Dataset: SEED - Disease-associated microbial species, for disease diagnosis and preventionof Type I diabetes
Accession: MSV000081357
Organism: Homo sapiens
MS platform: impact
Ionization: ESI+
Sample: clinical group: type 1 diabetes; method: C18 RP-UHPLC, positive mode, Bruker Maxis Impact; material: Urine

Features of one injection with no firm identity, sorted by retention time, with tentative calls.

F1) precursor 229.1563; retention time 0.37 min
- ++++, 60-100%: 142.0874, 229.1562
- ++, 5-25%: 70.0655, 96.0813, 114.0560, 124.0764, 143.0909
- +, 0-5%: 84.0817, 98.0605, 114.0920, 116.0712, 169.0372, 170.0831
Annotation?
Tentatively Tmap, CC(C(=O)N1CCCC1C(=O)[O-])[N+](C)(C)C (C11H21N2O3, [M]+).
Fragment ions: 70.0655 C4H8N+; 96.0813 C6H10N+; 114.0560 C5H8NO2+; 114.0920 C6H12NO+; 124.0764 C7H10NO+; 142.0874 C7H12NO2+ loss of C4H9NO; 229.1562 C11H21N2O3+ (precursor)
Structure candidates, most likely first: Tmap, CC(C(=O)N1CCCC1C(=O)[O-])[N+](C)(C)C as [M]+ 0.68; C[N+](C)(C)CCC(=O)N1CCCC1C(=O)O as [M]+ (in silico) 0.03; none of these 0.29

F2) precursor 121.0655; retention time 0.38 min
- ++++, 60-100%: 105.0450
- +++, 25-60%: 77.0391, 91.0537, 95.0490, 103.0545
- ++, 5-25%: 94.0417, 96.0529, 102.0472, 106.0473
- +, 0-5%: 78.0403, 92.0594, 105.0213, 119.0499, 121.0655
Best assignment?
Ion formula C8H9O+; adduct and structure open.
Fragment ions: 77.0391 C6H5+ loss of C2H4O; 91.0537 C7H7+ loss of CH2O; 94.0417 C6H6O+•; 95.0490 C6H7O+ loss of C2H2; 102.0472 C8H6+•; 103.0545 C8H7+ loss of H2O; 121.0655 C8H9O+ (precursor)

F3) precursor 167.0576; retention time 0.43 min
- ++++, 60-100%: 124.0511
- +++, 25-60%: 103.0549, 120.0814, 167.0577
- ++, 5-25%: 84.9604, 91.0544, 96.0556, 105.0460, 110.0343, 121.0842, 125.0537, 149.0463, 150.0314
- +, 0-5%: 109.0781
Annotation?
C6H7N4O2+; most likely C6H6N4O2 as [M+H]+. No structure assigned. This scan alone may not settle the call.
Fragment ions: 96.0556 C4H6N3+ loss of C2HNO2; 124.0511 C5H6N3O+ loss of HNCO; 149.0463 C6H5N4O+ loss of H2O; 150.0314 C6H4N3O2+ loss of NH3; 167.0577 C6H7N4O2+ (precursor)
Structure candidates for C6H6N4O2 [M+H]+, most likely first: 3-Methylxanthine, Cn1c(=O)[nH]c(=O)c2[nH]cnc21 0.16; 7-methylxanthine, Cn1cnc2nc(O)nc(O)c21 0.08; 1-Methylxanthine, Cn1c(=O)[nH]c2nc[nH]c2c1=O 0.06; 2-methoxy-1,7-dihydropurin-6-one, COc1nc2nc[nH]c2c(=O)[nH]1 0.03; none of these 0.67

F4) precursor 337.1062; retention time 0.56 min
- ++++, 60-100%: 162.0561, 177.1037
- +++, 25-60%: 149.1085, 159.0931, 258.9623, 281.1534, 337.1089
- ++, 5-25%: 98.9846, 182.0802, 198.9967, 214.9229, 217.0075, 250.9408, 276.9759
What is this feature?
Tentative composition C18H18NaO5+. This ion alone may not settle the call. Some main peaks are unassigned, so the spectrum may be mixed.

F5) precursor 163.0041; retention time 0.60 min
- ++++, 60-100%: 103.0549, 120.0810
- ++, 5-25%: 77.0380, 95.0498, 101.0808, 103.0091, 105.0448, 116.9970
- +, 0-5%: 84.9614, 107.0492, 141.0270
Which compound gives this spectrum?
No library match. Formula: undetermined.

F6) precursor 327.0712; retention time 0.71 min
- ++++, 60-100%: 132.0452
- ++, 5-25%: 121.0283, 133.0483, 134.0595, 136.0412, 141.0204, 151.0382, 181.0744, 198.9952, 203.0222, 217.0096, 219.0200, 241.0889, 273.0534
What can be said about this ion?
Tentative composition C12H16NaO9+. This ion alone may not settle the call. Some main peaks are unassigned, so the spectrum may be mixed.

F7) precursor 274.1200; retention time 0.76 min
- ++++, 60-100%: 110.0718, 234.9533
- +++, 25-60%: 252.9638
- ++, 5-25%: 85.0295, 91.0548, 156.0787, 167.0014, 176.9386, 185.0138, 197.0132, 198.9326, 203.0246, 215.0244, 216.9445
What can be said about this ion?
Tentative composition C14H16N3O3+. Some main peaks are unassigned, so the spectrum may be mixed.

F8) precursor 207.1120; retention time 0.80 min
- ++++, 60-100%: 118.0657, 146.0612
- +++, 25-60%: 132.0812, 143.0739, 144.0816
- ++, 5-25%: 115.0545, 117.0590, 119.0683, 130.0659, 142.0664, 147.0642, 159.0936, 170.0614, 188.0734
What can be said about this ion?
Ion formula C9H16N2NaO2+; adduct and structure open. This ion alone may not settle the call. Some main peaks are unassigned, so the spectrum may be mixed.

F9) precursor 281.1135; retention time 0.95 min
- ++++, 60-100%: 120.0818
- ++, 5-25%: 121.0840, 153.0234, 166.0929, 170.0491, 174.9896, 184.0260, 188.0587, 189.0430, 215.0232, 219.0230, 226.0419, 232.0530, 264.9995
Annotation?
C13H17N2O5+; most likely C13H16N2O5 as [M+H]+. No structure assigned. This scan alone may not settle the call.
Fragment ions: 120.0818 C8H10N+; 184.0260 C7H6NO5+ loss of C6H11N; 189.0430 C10H7NO3+•
Structure candidates for C13H16N2O5 [M+H]+, most likely first: Asp-Phe, NC(CC(=O)O)C(=O)NC(Cc1ccccc1)C(=O)O 0.21; H-phe-asp-oh, NC(Cc1ccccc1)C(=O)NC(CC(=O)O)C(=O)O 0.10; beta-aspartyl-phenylalanine, NC(CC(=O)NC(Cc1ccccc1)C(=O)O)C(=O)O 0.09; O=C(O)NCCC(=O)NC(Cc1ccccc1)C(=O)O (in silico) 0.03; none of these 0.57

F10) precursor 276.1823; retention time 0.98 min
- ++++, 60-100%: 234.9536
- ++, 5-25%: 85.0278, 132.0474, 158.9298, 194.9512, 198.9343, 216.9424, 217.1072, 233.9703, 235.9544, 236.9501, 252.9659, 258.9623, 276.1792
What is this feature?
Tentative composition C13H26NO5+. Some main peaks are unassigned, so the spectrum may be mixed.

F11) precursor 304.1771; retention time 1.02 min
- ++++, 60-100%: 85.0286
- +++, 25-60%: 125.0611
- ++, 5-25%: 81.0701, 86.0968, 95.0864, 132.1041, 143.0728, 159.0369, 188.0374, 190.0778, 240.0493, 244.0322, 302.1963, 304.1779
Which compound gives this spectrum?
Tentatively the lipid CAR 7:1;O2 (C14H25NO6, [M+H]+).
Fragment ions: 81.0701 C6H9+; 85.0286 C4H5O2+; 86.0968 C5H12N+; 95.0864 C7H11+; 125.0611 C7H9O2+; 143.0728 C10H9N+•; 304.1779 C14H26NO6+ (precursor)

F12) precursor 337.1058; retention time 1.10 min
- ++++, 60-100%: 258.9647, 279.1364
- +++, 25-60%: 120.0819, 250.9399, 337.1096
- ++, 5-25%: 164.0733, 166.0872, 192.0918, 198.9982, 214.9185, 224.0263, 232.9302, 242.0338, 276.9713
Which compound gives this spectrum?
Likely metal adduct ion.

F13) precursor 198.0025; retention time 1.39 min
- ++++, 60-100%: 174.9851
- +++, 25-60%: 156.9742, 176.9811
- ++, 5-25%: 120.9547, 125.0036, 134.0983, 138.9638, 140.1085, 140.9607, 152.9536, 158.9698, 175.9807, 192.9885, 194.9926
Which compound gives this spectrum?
Likely inorganic or metal-containing ion.

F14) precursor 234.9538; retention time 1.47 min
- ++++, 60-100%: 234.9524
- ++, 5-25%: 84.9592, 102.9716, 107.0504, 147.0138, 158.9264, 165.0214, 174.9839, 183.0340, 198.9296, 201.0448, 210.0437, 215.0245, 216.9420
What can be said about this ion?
Likely inorganic or metal-containing ion. This scan alone may not settle the call.

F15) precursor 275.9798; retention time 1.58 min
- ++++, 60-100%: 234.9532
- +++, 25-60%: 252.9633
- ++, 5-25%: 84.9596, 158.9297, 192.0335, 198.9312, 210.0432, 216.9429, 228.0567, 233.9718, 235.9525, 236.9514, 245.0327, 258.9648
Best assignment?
Likely inorganic or metal-containing ion.

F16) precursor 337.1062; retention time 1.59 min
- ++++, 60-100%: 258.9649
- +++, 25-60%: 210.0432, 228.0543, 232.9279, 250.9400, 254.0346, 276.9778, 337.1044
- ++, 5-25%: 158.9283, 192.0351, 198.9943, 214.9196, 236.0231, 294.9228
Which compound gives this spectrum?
Tentative composition C18H18NaO5+. This ion alone may not settle the call. Some main peaks are unassigned, so the spectrum may be mixed.

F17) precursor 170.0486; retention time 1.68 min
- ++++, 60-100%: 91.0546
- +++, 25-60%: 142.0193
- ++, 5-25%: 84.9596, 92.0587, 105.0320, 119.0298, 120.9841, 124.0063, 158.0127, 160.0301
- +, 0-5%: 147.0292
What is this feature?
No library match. Formula: undetermined. Losses from the precursor: C2H6O to 124.0063. Fragments with one fitting formula: 91.0546 C7H7+.

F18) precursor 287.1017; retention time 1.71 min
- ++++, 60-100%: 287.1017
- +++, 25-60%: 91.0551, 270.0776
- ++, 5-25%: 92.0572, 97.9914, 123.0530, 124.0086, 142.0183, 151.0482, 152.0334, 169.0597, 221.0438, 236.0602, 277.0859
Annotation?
[M+Na]+ of C13H16N2O4, probably Phenylacetylglutamine, NC(=O)CCC(NC(=O)Cc1ccccc1)C(=O)O. This scan alone may not settle the call.
Fragment ions: 91.0551 C7H7+ benzyl/tropylium; 123.0530 C4H8N2NaO+; 151.0482 C5H8N2NaO2+; 152.0334 C5H7NNaO3+; 169.0597 C5H10N2NaO3+; 287.1017 C13H16N2NaO4+ (precursor)
Structure candidates for C13H16N2O4 [M+Na]+, most likely first: Phenylacetylglutamine, NC(=O)CCC(NC(=O)Cc1ccccc1)C(=O)O 0.84; none of these 0.16

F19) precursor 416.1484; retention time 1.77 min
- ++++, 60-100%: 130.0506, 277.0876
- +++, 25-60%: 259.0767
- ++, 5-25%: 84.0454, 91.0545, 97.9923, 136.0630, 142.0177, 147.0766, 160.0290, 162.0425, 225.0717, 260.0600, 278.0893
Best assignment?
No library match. Formula: undetermined. Fragments with one fitting formula: 147.0766 C5H11N2O3+, 130.0506 C5H8NO3+, 91.0545 C7H7+, 84.0454 C4H6NO+.

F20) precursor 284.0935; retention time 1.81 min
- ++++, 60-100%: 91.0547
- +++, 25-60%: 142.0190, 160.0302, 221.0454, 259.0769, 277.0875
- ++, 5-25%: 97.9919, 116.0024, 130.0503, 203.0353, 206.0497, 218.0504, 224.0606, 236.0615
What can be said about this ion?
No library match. Formula: undetermined. Fragments with one fitting formula: 130.0503 C5H8NO3+, 91.0547 C7H7+.

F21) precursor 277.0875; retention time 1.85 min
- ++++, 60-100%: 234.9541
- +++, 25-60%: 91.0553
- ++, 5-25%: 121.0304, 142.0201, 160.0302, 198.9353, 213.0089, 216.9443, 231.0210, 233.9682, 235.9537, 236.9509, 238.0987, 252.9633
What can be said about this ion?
Likely inorganic or metal-containing ion.

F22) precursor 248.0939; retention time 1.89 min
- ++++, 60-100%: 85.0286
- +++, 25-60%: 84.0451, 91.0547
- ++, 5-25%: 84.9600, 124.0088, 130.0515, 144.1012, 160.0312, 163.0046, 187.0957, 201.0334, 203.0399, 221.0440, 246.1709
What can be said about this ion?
Tentative composition C13H14NO4+. This scan alone may not settle the call.
Fragment ions: 84.0451 C4H6NO+; 85.0286 C4H5O2+; 91.0547 C7H7+; 130.0515 C5H8NO3+

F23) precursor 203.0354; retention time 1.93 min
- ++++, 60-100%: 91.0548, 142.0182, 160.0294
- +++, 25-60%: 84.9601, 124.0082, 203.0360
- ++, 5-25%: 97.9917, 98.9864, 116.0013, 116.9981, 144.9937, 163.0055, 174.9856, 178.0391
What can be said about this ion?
Tentative composition C11H7O4+. Some main peaks are unassigned, so the spectrum may be mixed.

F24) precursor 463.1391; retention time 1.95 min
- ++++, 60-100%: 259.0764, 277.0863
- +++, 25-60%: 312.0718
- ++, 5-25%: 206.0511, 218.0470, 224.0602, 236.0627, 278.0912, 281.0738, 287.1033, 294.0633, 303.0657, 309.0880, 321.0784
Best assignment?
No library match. Tentative formulas, best first: C21H23N2O10+ (90% of fragment height).

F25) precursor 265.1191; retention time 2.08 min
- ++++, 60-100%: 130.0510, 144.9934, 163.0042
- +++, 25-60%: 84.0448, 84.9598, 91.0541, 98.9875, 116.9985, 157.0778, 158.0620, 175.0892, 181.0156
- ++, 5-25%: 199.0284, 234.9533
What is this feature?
[M+H]+ of C13H16N2O4, probably Phenylacetylglutamine, NC(=O)CCC(NC(=O)Cc1ccccc1)C(=O)O. Some main peaks are unassigned, so the spectrum may be mixed.

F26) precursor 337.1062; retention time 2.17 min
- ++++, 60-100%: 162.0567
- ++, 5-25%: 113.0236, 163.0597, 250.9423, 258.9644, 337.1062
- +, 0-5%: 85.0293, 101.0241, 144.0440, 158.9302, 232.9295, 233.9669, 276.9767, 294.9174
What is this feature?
Tentative composition C18H18NaO5+. This ion alone may not settle the call. Some main peaks are unassigned, so the spectrum may be mixed.

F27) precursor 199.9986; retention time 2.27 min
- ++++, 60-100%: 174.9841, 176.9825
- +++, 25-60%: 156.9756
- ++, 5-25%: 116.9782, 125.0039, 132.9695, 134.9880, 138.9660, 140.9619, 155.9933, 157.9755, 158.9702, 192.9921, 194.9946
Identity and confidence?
Likely inorganic or metal-containing ion.

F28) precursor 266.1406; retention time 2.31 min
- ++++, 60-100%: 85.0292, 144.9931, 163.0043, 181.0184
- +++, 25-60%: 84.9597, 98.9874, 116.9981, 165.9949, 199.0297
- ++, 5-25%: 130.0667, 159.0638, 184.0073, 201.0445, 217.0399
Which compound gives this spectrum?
Tentative composition C14H20NO4+. Some main peaks are unassigned, so the spectrum may be mixed.

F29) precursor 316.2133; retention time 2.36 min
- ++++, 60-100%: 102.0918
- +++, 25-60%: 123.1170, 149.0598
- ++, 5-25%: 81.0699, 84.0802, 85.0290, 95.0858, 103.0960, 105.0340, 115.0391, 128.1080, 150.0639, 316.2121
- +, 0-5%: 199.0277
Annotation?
Tentative composition C16H30NO5+.
Fragment ions: 81.0699 C6H9+; 84.0802 C5H10N+; 85.0290 C4H5O2+; 95.0858 C7H11+; 102.0918 C5H12NO+; 105.0340 C7H5O+; 115.0391 C5H7O3+; 123.1170 C9H15+; 128.1080 C7H14NO+; 149.0598 C9H9O2+; 316.2121 C16H30NO5+ (precursor)
